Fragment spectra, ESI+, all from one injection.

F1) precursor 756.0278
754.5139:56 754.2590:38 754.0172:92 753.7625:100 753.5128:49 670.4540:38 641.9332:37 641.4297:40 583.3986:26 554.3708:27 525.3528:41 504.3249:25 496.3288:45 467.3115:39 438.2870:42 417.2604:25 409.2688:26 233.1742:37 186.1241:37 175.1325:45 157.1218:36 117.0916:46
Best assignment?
Small ions: 117.0916 C6H13O2+. No confident formula. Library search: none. It comes off at 7.9 min.

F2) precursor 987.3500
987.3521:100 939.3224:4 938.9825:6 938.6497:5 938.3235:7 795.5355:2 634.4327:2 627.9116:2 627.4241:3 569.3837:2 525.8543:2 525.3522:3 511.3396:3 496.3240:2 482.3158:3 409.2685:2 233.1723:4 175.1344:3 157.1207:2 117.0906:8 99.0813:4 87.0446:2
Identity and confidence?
Small ions: 99.0813 C6H11O+, 87.0446 C4H7O2+. No confident formula. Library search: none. It comes off at 8.0 min.

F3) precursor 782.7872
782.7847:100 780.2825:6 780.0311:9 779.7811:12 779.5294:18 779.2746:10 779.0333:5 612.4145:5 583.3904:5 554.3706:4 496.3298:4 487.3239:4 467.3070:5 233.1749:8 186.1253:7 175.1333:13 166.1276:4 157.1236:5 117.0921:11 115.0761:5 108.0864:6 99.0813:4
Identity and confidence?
Small ions: 115.0761 C6H11O2+, 99.0813 C6H11O+. No confident formula. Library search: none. It comes off at 7.9 min.

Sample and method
Organism: Escherichia coli
Mass spectrometer: impact HD
Preparation in this study: Dried culture extracted with methanol-water (4:1); UltiMate 3000 UPLC, Kinetex C18 1.7 um 50x2.1 mm column, Bruker maXis Impact Q-TOF, ESI positive mode.
Extract: methanol-water (4:1)
Strain: BL21
Genotype: carries pCap05 vector with Akkermansia BGC
Data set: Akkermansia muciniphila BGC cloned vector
Tags: Gut microbiome, Akkermansia muciniphila
